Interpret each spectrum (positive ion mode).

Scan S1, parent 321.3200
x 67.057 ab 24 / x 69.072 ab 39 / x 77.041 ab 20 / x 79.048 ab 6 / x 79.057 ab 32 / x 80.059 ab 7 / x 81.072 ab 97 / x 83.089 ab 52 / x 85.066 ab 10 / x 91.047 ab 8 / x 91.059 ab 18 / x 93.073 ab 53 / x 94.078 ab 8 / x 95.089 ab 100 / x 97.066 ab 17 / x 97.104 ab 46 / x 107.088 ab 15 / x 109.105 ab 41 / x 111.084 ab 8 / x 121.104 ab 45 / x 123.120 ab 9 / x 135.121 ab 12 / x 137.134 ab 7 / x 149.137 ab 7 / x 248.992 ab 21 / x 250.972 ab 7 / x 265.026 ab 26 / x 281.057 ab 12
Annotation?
Fragments with one fitting formula: 85.066 C5H9O+. RT 13.0 min.

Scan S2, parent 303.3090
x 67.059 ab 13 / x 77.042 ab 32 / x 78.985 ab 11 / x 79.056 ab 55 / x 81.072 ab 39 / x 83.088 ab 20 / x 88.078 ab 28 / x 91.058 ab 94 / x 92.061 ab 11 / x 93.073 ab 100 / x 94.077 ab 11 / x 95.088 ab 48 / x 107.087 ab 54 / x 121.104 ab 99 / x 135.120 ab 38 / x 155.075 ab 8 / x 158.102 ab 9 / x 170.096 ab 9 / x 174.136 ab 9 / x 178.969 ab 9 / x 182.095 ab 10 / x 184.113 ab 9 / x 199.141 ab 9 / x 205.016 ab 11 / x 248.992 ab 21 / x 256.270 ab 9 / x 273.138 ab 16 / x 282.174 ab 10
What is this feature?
Unknown. RT 13.0 min.

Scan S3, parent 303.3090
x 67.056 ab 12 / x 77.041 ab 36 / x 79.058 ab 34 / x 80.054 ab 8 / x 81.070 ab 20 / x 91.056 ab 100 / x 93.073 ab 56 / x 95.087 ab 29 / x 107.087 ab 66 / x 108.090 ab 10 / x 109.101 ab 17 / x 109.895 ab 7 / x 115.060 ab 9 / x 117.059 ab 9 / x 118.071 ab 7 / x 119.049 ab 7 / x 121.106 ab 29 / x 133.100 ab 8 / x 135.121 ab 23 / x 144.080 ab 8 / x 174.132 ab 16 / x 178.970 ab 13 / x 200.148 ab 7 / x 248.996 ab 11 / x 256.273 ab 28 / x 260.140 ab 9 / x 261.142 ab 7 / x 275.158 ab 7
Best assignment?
Fragments with one fitting formula: 81.070 C6H9+. RT 13.1 min.

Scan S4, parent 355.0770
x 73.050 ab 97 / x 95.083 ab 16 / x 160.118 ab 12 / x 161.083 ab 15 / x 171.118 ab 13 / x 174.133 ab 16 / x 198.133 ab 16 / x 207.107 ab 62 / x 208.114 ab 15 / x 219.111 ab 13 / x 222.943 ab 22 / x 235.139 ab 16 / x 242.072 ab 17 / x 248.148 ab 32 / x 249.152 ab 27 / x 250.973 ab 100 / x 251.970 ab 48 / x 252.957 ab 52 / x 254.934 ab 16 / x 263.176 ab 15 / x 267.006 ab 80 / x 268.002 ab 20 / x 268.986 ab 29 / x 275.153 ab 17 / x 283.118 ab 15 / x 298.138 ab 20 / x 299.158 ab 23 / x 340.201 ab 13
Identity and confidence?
Reads as inorganic or metal-containing ion. A better scan would help confirm this. (p = 0.78). RT 13.1 min.

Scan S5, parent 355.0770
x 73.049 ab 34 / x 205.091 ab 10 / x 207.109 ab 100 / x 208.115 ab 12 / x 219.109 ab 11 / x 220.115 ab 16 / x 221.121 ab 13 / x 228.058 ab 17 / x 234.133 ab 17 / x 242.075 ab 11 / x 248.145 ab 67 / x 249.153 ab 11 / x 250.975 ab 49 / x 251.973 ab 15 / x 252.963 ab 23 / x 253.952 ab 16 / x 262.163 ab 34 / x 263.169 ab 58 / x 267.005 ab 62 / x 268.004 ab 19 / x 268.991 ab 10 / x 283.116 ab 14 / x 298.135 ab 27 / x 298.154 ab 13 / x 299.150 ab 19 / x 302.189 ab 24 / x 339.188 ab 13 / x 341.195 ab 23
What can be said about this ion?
Reads as inorganic or metal-containing ion. A better scan would help confirm this. (p = 0.78). RT 13.1 min.

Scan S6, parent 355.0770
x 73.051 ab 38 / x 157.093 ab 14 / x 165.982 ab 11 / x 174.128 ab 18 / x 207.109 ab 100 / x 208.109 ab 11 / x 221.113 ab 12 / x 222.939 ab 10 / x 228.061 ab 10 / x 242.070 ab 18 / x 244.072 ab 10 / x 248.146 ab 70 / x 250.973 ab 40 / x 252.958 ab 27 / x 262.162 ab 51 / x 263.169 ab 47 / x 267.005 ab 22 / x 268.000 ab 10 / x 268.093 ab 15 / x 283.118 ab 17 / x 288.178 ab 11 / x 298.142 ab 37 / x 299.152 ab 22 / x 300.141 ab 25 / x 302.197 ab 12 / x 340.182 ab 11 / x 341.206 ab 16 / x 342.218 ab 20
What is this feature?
Reads as inorganic or metal-containing ion. A better scan would help confirm this. (p = 0.78). RT 13.1 min.

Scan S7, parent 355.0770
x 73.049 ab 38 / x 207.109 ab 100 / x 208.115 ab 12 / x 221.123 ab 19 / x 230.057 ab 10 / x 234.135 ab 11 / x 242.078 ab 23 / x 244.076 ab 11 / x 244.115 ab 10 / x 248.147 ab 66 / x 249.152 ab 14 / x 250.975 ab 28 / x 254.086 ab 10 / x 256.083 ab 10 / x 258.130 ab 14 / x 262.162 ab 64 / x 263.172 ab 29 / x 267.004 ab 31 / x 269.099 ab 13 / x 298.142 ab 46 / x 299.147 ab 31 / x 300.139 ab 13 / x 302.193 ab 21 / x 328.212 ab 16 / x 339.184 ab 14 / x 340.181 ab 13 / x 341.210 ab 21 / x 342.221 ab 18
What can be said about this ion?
Reads as inorganic or metal-containing ion. A better scan would help confirm this. (p = 0.78). RT 13.1 min.

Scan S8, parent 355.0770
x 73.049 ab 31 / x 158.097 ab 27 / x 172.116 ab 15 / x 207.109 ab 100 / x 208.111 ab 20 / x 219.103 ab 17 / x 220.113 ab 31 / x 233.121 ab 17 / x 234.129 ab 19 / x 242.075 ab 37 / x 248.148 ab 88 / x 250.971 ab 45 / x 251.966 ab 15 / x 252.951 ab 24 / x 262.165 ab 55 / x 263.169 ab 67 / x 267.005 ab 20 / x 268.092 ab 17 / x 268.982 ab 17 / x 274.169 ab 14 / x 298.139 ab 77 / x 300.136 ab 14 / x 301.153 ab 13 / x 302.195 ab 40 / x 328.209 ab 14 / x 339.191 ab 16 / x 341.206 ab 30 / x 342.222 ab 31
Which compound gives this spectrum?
Reads as inorganic or metal-containing ion. A better scan would help confirm this. (p = 0.78). RT 13.2 min.

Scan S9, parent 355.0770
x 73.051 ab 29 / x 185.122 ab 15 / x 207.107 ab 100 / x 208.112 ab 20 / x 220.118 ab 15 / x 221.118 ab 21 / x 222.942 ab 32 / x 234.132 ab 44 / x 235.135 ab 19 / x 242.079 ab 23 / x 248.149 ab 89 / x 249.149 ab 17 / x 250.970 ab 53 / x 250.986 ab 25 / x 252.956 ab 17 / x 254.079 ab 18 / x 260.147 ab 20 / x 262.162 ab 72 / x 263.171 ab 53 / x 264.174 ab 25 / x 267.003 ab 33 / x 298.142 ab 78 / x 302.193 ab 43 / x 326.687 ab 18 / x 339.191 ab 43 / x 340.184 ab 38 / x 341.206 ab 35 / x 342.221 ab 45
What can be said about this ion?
Reads as inorganic or metal-containing ion. A better scan would help confirm this. (p = 0.78). RT 13.2 min.

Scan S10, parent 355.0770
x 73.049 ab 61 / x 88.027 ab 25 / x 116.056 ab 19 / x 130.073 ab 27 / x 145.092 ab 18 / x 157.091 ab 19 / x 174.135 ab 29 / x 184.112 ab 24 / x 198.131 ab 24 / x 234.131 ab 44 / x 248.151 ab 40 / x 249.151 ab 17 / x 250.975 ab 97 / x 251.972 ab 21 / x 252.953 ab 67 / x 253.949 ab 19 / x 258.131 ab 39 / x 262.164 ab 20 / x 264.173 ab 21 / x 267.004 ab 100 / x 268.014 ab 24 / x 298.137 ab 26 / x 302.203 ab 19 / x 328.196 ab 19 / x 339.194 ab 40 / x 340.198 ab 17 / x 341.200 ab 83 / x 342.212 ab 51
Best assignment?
Reads as inorganic or metal-containing ion. A better scan would help confirm this. (p = 0.78). RT 13.2 min.

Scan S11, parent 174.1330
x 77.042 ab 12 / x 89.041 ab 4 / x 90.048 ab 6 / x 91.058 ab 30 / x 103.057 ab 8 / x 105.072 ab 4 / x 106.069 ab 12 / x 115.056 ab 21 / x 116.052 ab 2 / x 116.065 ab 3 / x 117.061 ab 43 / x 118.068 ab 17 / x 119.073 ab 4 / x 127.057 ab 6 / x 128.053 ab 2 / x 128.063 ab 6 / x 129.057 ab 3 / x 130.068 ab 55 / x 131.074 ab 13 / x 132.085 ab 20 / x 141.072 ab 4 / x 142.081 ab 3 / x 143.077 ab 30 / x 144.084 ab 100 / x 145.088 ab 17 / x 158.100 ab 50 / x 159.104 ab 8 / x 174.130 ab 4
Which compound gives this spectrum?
Mass differences fit C3H6 to 132.085, C5H8 to 106.069. RT 13.2 min.

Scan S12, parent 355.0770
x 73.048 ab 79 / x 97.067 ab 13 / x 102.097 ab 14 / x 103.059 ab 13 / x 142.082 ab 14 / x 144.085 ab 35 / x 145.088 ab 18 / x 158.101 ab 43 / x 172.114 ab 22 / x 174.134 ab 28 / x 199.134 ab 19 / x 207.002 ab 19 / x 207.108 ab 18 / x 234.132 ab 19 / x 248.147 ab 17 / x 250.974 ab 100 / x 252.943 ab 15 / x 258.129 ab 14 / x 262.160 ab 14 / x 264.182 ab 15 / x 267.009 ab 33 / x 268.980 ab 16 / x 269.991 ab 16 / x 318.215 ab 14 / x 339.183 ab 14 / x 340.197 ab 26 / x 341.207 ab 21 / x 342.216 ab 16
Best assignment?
Reads as inorganic or metal-containing ion. A better scan would help confirm this. (p = 0.78). RT 13.2 min.

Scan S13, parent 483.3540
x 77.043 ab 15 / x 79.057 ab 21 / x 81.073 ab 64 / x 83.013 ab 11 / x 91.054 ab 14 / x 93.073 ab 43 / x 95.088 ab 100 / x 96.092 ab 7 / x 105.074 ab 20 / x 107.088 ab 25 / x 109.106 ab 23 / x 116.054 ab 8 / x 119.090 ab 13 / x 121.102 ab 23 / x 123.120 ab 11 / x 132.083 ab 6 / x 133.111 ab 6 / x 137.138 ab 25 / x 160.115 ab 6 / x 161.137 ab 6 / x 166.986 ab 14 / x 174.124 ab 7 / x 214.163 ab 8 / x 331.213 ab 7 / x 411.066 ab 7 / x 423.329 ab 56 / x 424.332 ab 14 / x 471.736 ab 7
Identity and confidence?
Fragments with one fitting formula: 174.124 C7H16N3O2+, 121.102 C9H13+, 91.054 C7H7+, 83.013 C4H3O2+. RT 13.3 min.

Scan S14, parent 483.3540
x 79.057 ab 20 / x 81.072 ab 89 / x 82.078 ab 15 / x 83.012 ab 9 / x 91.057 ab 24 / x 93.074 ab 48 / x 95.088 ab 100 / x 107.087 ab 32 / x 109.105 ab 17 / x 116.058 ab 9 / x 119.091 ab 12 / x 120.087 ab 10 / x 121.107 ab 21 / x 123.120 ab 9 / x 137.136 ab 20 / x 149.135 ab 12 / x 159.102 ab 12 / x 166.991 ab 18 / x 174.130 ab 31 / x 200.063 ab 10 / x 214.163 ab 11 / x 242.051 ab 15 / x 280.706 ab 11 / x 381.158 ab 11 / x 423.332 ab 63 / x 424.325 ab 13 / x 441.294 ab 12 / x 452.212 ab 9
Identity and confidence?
Mass differences fit C2H4O2 to 423.332. Fragments with one fitting formula: 107.087 C8H11+. RT 13.3 min.

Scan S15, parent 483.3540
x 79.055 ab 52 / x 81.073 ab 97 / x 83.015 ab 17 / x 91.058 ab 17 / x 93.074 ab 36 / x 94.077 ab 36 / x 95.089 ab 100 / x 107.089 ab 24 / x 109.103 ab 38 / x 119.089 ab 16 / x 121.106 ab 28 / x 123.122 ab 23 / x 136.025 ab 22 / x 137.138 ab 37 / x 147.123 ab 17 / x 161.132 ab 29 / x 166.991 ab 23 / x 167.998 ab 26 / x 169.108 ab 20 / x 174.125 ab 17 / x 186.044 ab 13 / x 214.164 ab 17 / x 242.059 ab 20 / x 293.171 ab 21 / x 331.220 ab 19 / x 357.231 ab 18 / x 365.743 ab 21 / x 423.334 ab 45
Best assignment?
Fragments with one fitting formula: 79.055 C6H7+. RT 13.3 min.

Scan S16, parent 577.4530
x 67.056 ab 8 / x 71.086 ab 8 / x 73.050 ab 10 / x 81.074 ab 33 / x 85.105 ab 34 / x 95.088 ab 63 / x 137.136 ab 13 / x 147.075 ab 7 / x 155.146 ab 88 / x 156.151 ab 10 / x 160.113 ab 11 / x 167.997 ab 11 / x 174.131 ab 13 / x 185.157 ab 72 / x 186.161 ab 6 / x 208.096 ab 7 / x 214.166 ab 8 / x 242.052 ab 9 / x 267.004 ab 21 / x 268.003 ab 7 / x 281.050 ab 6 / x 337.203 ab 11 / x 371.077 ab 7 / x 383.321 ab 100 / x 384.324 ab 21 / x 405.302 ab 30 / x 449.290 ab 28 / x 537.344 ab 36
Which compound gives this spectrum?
Fragments with one fitting formula: 160.113 C11H14N+, 71.086 C5H11+. RT 13.3 min.

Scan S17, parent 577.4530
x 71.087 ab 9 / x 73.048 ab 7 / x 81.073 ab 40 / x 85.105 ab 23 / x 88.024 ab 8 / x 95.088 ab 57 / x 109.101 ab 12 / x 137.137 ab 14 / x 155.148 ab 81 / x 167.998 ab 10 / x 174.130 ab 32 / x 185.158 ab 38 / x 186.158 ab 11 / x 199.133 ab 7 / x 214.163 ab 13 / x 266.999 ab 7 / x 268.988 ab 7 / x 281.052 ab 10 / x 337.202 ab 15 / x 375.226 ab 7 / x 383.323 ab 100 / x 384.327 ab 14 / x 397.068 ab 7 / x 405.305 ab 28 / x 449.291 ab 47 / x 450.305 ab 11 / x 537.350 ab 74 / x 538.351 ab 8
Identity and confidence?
Fragments with one fitting formula: 109.101 C8H13+. RT 13.3 min.

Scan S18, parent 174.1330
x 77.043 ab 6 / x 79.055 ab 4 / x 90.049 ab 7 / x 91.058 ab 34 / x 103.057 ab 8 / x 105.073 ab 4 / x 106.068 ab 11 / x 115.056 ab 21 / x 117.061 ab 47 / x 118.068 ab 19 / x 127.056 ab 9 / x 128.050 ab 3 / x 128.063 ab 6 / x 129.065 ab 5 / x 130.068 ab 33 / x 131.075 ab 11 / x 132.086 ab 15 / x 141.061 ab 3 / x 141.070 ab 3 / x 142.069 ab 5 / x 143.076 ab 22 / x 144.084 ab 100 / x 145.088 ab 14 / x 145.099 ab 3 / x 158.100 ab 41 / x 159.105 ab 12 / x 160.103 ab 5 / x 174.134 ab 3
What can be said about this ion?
Mass differences fit C3H6 to 132.086. RT 13.3 min.

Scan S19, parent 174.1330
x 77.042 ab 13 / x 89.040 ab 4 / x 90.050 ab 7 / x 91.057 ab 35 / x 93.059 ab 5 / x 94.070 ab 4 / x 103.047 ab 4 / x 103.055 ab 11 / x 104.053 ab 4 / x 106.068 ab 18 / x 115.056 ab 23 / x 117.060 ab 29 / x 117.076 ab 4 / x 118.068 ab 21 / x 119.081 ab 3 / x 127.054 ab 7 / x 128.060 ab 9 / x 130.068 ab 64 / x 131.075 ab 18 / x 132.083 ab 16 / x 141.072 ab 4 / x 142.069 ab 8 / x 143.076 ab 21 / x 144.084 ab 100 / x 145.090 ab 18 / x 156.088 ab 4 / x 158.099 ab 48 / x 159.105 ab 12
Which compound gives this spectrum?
No annotation. RT 13.3 min.

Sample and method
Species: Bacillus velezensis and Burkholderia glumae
Instrument: Xevo G2 Q-Tof
Preparation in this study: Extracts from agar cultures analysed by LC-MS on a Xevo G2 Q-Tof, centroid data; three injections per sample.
Run details: setting: co-culture zone, B. velezensis side; treatment: co-culture with B. glumae
Title: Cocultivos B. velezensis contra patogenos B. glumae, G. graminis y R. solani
Keywords: coculture
MassIVE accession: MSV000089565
